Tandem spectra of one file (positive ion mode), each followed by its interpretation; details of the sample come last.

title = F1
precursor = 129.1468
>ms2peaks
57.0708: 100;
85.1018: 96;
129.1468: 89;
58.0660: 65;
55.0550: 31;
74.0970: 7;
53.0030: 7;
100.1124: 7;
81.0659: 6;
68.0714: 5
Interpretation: Formula: undetermined. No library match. It comes off at 790 s.

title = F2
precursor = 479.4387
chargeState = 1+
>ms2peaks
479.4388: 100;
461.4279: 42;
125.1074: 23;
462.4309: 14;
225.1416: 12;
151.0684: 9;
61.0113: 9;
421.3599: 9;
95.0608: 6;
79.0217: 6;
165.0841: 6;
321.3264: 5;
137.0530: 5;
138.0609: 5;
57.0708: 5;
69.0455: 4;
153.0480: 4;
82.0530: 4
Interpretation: Fragments with one fitting formula: 125.1074 C7H13N2+, 95.0608 C5H7N2+. Formula: undetermined. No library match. It comes off at 792 s.

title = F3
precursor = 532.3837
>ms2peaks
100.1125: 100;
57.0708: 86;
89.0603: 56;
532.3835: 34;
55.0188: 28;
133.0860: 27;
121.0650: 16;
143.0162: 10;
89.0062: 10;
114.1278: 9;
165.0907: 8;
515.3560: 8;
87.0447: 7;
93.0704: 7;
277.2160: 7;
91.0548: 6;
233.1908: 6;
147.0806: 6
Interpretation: Tentative composition C28H54NO8+. It comes off at 794 s.
Fragment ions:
  m/z 55.0188 C3H3O+
  m/z 57.0708 C4H9+
  m/z 87.0447 C4H7O2+
  m/z 91.0548 C7H7+
  m/z 93.0704 C7H9+
  m/z 121.0650 C8H9O+
  m/z 147.0806 C10H11O+
  m/z 165.0907 C10H13O2+
  m/z 233.1908 C16H25O+
  m/z 277.2160 C18H29O2+
  m/z 532.3835 precursor

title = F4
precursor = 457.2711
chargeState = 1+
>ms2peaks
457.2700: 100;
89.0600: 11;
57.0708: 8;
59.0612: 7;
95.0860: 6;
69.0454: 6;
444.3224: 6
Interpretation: Tentative composition C26H42KO4+. Another ion of the same compound would help confirm this. It comes off at 796 s.
Fragment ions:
  m/z 57.0708 C4H9+
  m/z 95.0860 C7H11+
  m/z 457.2700 precursor

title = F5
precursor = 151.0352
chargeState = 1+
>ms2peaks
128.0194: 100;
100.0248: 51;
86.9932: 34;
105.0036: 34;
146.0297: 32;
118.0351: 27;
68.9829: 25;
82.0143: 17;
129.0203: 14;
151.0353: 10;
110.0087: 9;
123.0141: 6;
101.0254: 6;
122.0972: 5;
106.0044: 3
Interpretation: Likely magnesium adduct ion: MgC5H7N2O2+. It comes off at 801 s.

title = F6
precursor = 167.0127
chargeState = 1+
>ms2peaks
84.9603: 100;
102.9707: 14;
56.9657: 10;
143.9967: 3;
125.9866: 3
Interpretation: Likely inorganic or metal-containing ion. It comes off at 802 s.

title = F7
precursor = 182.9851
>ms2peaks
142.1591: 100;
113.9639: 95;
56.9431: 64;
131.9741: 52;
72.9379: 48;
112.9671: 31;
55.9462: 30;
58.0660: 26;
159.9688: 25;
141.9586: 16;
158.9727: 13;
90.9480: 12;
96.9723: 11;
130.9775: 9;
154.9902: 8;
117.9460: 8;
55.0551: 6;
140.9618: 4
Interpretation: Likely iron adduct ion: FeC5H7N2O2+. It comes off at 805 s.

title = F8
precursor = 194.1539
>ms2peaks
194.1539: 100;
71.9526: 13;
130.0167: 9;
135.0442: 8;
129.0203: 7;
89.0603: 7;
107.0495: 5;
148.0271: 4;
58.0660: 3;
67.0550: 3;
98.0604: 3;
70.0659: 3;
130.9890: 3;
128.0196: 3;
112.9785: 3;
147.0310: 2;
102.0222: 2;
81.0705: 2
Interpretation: Tentative composition C12H20NO+. This spectrum alone may not be enough to confirm it. It comes off at 805 s.

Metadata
Study organism: Water
Method: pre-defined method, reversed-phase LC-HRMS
Material: river water passive sampler extract
Repository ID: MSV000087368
